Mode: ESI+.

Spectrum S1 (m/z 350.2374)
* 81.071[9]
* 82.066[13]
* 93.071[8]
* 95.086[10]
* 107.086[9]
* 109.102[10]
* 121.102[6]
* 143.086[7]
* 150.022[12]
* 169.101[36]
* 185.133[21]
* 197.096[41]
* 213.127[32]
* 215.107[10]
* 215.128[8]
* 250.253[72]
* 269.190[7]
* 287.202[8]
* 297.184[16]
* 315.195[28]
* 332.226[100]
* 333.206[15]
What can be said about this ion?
Tentative composition C17H36NO4S+. Elutes at 5.2 min.
Annotated peaks: 81.071 = C6H9+; 82.066 = C5H8N+; 93.071 = C7H9+; 95.086 = C7H11+; 107.086 = C8H11+; 109.102 = C8H13+; 121.102 = C9H13+; 143.086 = C11H11+; 150.022 = C4H8NO3S+; 169.101 = C13H13+; 185.133 = C14H17+; 215.128 = C11H19O4+; 250.253 = C17H32N+ loss of H4O4S; 332.226 = C17H34NO3S+ loss of H2O

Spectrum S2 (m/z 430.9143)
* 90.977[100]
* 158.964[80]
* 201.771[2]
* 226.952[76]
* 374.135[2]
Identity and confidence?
Likely salt cluster ion: C6H6O12Na7+. Elutes at 9.4 min.

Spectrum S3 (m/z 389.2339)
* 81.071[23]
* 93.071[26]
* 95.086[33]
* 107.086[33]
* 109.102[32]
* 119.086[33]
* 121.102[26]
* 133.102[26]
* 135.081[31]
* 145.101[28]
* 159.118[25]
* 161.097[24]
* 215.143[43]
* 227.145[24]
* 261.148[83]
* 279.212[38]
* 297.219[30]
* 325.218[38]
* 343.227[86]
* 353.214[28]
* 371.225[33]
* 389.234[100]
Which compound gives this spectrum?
Tentative composition C23H33O5+. Elutes at 5.1 min.
Annotated peaks: 81.071 = C6H9+; 93.071 = C7H9+; 95.086 = C7H11+; 107.086 = C8H11+; 109.102 = C8H13+; 119.086 = C9H11+; 121.102 = C9H13+; 133.102 = C10H13+; 135.081 = C9H11O+; 145.101 = C11H13+; 159.118 = C12H15+; 161.097 = C11H13O+; 215.143 = C15H19O+; 227.145 = C16H19O+; 261.148 = C16H21O3+; 279.212 = C21H27+; 325.218 = C22H29O2+ loss of CH2O2 + H2O; 343.227 = C22H31O3+ loss of CH2O2; 353.214 = C23H29O3+ loss of 2 H2O; 371.225 = C23H31O4+ loss of H2O; 389.234 = C23H33O5+ precursor

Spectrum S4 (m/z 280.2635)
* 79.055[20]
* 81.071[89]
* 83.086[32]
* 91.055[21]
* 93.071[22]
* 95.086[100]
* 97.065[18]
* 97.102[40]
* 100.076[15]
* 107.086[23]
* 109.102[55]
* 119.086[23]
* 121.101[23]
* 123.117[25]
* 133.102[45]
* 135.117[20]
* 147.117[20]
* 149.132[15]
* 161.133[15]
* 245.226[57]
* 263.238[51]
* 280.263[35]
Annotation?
Likely the lipid FA 18:2 amide (C18H33NO, [M+H]+). Elutes at 7.1 min.
Annotated peaks: 79.055 = C6H7+; 81.071 = C6H9+; 83.086 = C6H11+; 91.055 = C7H7+; 93.071 = C7H9+; 95.086 = C7H11+; 97.065 = C6H9O+; 97.102 = C7H13+; 100.076 = C5H10NO+; 107.086 = C8H11+; 109.102 = C8H13+; 119.086 = C9H11+; 121.101 = C9H13+; 123.117 = C9H15+; 133.102 = C10H13+; 135.117 = C10H15+; 147.117 = C11H15+; 149.132 = C11H17+; 245.226 = C18H29+ loss of H2O + NH3; 263.238 = C18H31O+ loss of NH3; 280.263 = C18H34NO+ precursor

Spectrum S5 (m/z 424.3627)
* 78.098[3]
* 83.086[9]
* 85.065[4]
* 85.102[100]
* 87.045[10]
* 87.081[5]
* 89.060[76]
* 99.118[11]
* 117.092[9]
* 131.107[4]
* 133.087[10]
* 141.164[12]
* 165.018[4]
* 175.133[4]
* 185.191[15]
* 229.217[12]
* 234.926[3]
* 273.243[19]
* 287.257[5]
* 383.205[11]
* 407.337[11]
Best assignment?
[M+NH4]+ of C22H46O6; probably Laureth-5, CCCCCCCCCCCCOCCOCCOCCOCCOCCO or a near isomer. Likely class: Organooxygen compounds. Elutes at 7.0 min.
Annotated peaks: 83.086 = C6H11+; 85.102 = C6H13+; 87.045 = C4H7O2+; 87.081 = C5H11O+; 99.118 = C7H15+; 117.092 = C6H13O2+; 131.107 = C7H15O2+; 141.164 = C10H21+; 175.133 = C9H19O3+; 185.191 = C12H25O+; 229.217 = C14H29O2+; 407.337 = C22H47O6+ loss of NH3

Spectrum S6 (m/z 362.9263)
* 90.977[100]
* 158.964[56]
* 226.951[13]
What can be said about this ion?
Likely salt cluster ion: C5H5O10Na6+. Elutes at 9.3 min.

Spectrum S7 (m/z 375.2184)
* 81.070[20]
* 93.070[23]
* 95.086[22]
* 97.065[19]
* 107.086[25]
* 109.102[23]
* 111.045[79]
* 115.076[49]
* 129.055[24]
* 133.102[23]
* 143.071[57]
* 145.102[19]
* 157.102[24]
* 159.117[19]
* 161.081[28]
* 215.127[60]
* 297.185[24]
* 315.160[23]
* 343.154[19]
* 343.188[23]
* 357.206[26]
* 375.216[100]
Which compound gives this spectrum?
C22H31O5+; most likely C22H30O5 as [M+H]+. No structure assigned. Elutes at 5.2 min.
Annotated peaks: 81.070 = C6H9+; 93.070 = C7H9+; 95.086 = C7H11+; 97.065 = C6H9O+; 107.086 = C8H11+; 109.102 = C8H13+; 111.045 = C6H7O2+; 115.076 = C6H11O2+; 129.055 = C6H9O3+; 133.102 = C10H13+; 143.071 = C7H11O3+; 145.102 = C11H13+; 157.102 = C12H13+; 159.117 = C12H15+; 161.081 = C7H13O4+; 215.127 = C11H19O4+; 297.185 = C20H25O2+ loss of C2H6O3; 315.160 = C19H23O4+ loss of C3H8O; 357.206 = C22H29O4+ loss of H2O; 375.216 = C22H31O5+ precursor

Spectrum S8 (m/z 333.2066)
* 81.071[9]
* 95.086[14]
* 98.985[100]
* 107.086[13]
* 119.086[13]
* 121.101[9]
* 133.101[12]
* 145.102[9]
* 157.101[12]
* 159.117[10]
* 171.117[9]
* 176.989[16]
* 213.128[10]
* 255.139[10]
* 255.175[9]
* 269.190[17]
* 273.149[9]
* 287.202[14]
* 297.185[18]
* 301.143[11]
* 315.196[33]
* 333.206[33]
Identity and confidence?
The ion is C20H29O4+. Elutes at 5.1 min.
Annotated peaks: 81.071 = C6H9+; 95.086 = C7H11+; 107.086 = C8H11+; 119.086 = C9H11+; 121.101 = C9H13+; 133.101 = C10H13+; 145.102 = C11H13+; 157.101 = C12H13+; 159.117 = C12H15+; 171.117 = C13H15+; 213.128 = C15H17O+; 255.139 = C17H19O2+ loss of C3H10O2; 255.175 = C18H23O+ loss of C2H6O3; 269.190 = C19H25O+ loss of CH2O2 + H2O; 273.149 = C17H21O3+ loss of C3H8O; 287.202 = C19H27O2+ loss of CH2O2; 297.185 = C20H25O2+ loss of 2 H2O; 315.196 = C20H27O3+ loss of H2O; 333.206 = C20H29O4+ precursor

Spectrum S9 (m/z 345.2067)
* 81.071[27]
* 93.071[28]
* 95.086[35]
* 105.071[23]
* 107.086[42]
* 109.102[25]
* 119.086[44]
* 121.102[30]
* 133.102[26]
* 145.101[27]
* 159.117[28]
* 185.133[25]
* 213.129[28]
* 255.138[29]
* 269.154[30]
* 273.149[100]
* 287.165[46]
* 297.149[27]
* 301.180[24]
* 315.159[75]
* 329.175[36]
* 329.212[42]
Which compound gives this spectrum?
C21H29O4+; most likely C21H28O4 as [M+H]+. No structure assigned. Elutes at 5.1 min.
Annotated peaks: 81.071 = C6H9+; 93.071 = C7H9+; 95.086 = C7H11+; 105.071 = C8H9+; 107.086 = C8H11+; 109.102 = C8H13+; 119.086 = C9H11+; 121.102 = C9H13+; 133.102 = C10H13+; 145.101 = C11H13+; 159.117 = C12H15+; 185.133 = C14H17+; 213.129 = C15H17O+; 255.138 = C17H19O2+ loss of C4H10O2; 269.154 = C18H21O2+ loss of C3H8O2; 273.149 = C17H21O3+ loss of C4H8O; 287.165 = C18H23O3+ loss of C3H6O; 297.149 = C19H21O3+ loss of C2H8O; 301.180 = C19H25O3+ loss of C2H4O; 315.159 = C19H23O4+ loss of C2H6; 329.175 = C20H25O4+ loss of CH4
Candidates, with the chance of each: 7% 17,21-dihydroxy-5beta-pregnane-3,11,20-trione, CC12CCC(=O)CC1CCC1C2C(=O)CC2(C)C1CCC2(O)C(=O)CO as [M+H-H2O]+; 4% CC1=C2C(O)C(=O)OC3CC4C(C)(C)C(=O)C=CC4(C)C(CC1)C23C as [M+H]+; 89% not listed

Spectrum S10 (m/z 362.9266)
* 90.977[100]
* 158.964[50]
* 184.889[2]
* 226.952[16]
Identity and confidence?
Likely salt cluster ion: C5H5O10Na6+. Elutes at 9.4 min.

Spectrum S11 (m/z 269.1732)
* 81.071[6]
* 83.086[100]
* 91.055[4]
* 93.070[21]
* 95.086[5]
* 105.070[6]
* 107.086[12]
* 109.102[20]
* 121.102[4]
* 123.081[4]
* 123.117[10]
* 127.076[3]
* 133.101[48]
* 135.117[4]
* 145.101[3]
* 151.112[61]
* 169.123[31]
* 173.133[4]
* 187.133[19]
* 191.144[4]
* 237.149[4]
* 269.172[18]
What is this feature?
Tentative composition C15H25O4+. Another ion of the same compound would help confirm this. Elutes at 5.7 min.
Annotated peaks: 81.071 = C6H9+; 83.086 = C6H11+; 91.055 = C7H7+; 93.070 = C7H9+; 95.086 = C7H11+; 105.070 = C8H9+; 107.086 = C8H11+; 109.102 = C8H13+; 123.117 = C9H15+; 133.101 = C10H13+; 151.112 = C10H15O+; 169.123 = C10H17O2+; 187.133 = C10H19O3+ loss of C5H6O; 237.149 = C14H21O3+ loss of CH4O

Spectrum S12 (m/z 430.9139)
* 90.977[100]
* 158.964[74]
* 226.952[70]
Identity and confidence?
Likely inorganic or metal-containing ion. Elutes at 9.5 min.

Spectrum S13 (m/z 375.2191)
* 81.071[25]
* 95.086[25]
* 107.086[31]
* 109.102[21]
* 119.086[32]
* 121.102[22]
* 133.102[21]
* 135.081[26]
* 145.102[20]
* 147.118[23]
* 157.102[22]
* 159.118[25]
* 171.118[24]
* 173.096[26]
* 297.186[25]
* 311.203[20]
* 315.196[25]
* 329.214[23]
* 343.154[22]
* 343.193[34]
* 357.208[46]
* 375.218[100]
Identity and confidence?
Tentative composition C22H31O5+. Elutes at 5.1 min.
Annotated peaks: 81.071 = C6H9+; 95.086 = C7H11+; 107.086 = C8H11+; 109.102 = C8H13+; 119.086 = C9H11+; 121.102 = C9H13+; 133.102 = C10H13+; 135.081 = C9H11O+; 145.102 = C11H13+; 147.118 = C11H15+; 157.102 = C12H13+; 159.118 = C12H15+; 171.118 = C13H15+; 173.096 = C12H13O+; 297.186 = C20H25O2+ loss of C2H6O3; 311.203 = C21H27O2+ loss of CH2O2 + H2O; 315.196 = C20H27O3+ loss of C2H4O2; 329.214 = C21H29O3+ loss of CH2O2; 343.193 = C21H27O4+ loss of CH4O; 357.208 = C22H29O4+ loss of H2O; 375.218 = C22H31O5+ precursor

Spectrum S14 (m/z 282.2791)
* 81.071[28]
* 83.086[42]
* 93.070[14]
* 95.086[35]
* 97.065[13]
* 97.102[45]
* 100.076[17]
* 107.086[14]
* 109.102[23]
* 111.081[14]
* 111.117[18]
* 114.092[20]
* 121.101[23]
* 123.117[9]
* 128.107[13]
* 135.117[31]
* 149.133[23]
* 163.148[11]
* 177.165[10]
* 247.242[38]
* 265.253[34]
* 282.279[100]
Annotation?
Tentatively the lipid FA 18:1 amide (C18H35NO, [M+H]+). Elutes at 8.5 min.
Annotated peaks: 81.071 = C6H9+; 83.086 = C6H11+; 93.070 = C7H9+; 95.086 = C7H11+; 97.065 = C6H9O+; 97.102 = C7H13+; 100.076 = C5H10NO+; 107.086 = C8H11+; 109.102 = C8H13+; 111.081 = C7H11O+; 111.117 = C8H15+; 114.092 = C6H12NO+; 121.101 = C9H13+; 123.117 = C9H15+; 128.107 = C7H14NO+; 135.117 = C10H15+; 149.133 = C11H17+; 247.242 = C18H31+ loss of H2O + NH3; 265.253 = C18H33O+ loss of NH3; 282.279 = C18H36NO+ precursor

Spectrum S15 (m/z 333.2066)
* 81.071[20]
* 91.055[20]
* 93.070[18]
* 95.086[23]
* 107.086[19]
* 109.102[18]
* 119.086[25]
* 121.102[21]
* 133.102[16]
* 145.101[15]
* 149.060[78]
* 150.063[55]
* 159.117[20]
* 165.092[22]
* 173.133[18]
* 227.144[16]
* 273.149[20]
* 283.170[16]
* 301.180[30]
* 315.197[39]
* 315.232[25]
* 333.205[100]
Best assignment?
C20H29O4+; most likely C20H28O4 as [M+H]+. No structure assigned. Elutes at 5.6 min.
Annotated peaks: 81.071 = C6H9+; 91.055 = C7H7+; 93.070 = C7H9+; 95.086 = C7H11+; 107.086 = C8H11+; 109.102 = C8H13+; 119.086 = C9H11+; 121.102 = C9H13+; 133.102 = C10H13+; 145.101 = C11H13+; 149.060 = C9H9O2+; 159.117 = C12H15+; 165.092 = C10H13O2+; 173.133 = C13H17+; 227.144 = C16H19O+; 273.149 = C17H21O3+ loss of C3H8O; 283.170 = C19H23O2+ loss of CH6O2; 301.180 = C19H25O3+ loss of CH4O; 315.197 = C20H27O3+ loss of H2O; 333.205 = C20H29O4+ precursor

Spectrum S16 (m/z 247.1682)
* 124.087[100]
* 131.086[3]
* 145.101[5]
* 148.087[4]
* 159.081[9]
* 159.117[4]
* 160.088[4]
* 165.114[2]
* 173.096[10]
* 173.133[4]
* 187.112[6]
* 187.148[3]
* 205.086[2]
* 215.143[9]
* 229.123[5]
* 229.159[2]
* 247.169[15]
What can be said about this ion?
The ion is C16H23O2+. Elutes at 5.4 min.

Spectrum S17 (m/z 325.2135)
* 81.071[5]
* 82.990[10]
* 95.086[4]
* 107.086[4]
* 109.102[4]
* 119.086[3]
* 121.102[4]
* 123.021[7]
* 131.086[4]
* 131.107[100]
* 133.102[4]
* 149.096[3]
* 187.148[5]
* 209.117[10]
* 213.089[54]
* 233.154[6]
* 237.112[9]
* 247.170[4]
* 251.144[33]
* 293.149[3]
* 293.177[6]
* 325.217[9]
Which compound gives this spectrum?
Tentative composition C22H29O2+. Elutes at 5.8 min.
Annotated peaks: 81.071 = C6H9+; 95.086 = C7H11+; 107.086 = C8H11+; 131.107 = C7H15O2+; 187.148 = C14H19+; 233.154 = C15H21O2+ loss of C7H8; 251.144 = C18H19O+ loss of C4H10O; 325.217 = C22H29O2+ precursor

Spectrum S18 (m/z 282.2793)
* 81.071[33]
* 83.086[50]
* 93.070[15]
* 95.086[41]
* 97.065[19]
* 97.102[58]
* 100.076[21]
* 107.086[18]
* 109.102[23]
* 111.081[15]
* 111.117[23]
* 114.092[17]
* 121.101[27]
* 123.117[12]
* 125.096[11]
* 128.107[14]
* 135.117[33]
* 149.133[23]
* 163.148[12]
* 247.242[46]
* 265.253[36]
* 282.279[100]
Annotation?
Tentatively the lipid FA 18:1 amide (C18H35NO, [M+H]+). Elutes at 8.4 min.
Annotated peaks: 81.071 = C6H9+; 83.086 = C6H11+; 93.070 = C7H9+; 95.086 = C7H11+; 97.065 = C6H9O+; 97.102 = C7H13+; 100.076 = C5H10NO+; 107.086 = C8H11+; 109.102 = C8H13+; 111.081 = C7H11O+; 111.117 = C8H15+; 114.092 = C6H12NO+; 121.101 = C9H13+; 123.117 = C9H15+; 125.096 = C8H13O+; 128.107 = C7H14NO+; 135.117 = C10H15+; 149.133 = C11H17+; 247.242 = C18H31+ loss of H2O + NH3; 265.253 = C18H33O+ loss of NH3; 282.279 = C18H36NO+ precursor

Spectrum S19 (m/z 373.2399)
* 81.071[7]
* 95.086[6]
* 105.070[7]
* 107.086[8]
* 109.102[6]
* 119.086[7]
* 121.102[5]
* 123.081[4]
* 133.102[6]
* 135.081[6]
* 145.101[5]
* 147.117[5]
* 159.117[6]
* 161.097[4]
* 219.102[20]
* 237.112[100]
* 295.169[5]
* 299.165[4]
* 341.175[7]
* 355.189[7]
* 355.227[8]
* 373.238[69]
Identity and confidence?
Tentative composition C23H33O4+. Elutes at 5.3 min.
Annotated peaks: 81.071 = C6H9+; 95.086 = C7H11+; 105.070 = C8H9+; 107.086 = C8H11+; 109.102 = C8H13+; 119.086 = C9H11+; 121.102 = C9H13+; 123.081 = C8H11O+; 133.102 = C10H13+; 135.081 = C9H11O+; 145.101 = C11H13+; 147.117 = C11H15+; 159.117 = C12H15+; 161.097 = C11H13O+; 219.102 = C13H15O3+; 237.112 = C13H17O4+; 295.169 = C20H23O2+ loss of C3H10O2; 299.165 = C19H23O3+ loss of C4H10O; 355.227 = C23H31O3+ loss of H2O; 373.238 = C23H33O4+ precursor

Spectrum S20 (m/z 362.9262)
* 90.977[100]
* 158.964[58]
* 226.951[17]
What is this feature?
Likely salt cluster ion: C5H5O10Na6+. Elutes at 9.2 min.

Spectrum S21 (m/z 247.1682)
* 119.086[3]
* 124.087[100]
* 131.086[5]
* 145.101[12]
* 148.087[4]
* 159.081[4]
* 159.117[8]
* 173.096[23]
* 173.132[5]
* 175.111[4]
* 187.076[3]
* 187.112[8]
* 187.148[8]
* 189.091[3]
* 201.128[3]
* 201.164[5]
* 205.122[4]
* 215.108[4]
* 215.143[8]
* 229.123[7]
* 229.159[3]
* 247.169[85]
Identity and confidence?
The ion is C16H23O2+. Elutes at 5.1 min.

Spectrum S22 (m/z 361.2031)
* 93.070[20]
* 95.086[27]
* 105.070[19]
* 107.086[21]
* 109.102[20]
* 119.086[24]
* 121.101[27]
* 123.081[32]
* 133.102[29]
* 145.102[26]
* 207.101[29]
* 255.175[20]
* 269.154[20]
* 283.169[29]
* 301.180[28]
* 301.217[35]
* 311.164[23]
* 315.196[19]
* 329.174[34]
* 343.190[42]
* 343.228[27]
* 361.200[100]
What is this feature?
Tentative composition C21H29O5+. Elutes at 5.2 min.
Annotated peaks: 93.070 = C7H9+; 95.086 = C7H11+; 105.070 = C8H9+; 107.086 = C8H11+; 109.102 = C8H13+; 119.086 = C9H11+; 121.101 = C9H13+; 123.081 = C8H11O+; 133.102 = C10H13+; 145.102 = C11H13+; 207.101 = C12H15O3+; 255.175 = C18H23O+; 269.154 = C18H21O2+ loss of C3H8O3; 283.169 = C19H23O2+ loss of C2H6O3; 301.180 = C19H25O3+ loss of C2H4O2; 311.164 = C20H23O3+ loss of CH6O2; 315.196 = C20H27O3+ loss of CH2O2; 329.174 = C20H25O4+ loss of CH4O; 343.190 = C21H27O4+ loss of H2O; 361.200 = C21H29O5+ precursor
Candidates for C21H28O5 [M+H]+, with the chance of each: 14% Cortisone, CC12CCC(=O)C=C1CCC1C2C(=O)CC2(C)C1CCC2(O)C(=O)CO; 4% sarcrassin E, COC(=O)C1=CC=C(C(C)C)CCC2=CCCC(C)(OC2=O)C(=O)CC1; 82% not listed

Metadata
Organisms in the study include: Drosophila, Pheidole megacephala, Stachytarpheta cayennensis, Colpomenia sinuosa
MS platform: Q Exactive
Material: seawater dissolved organic matter
Latitude and longitude as deposited: 21.64 N, 158.06 W
Method: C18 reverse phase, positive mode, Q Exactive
Extract: methanol (100%)
Study: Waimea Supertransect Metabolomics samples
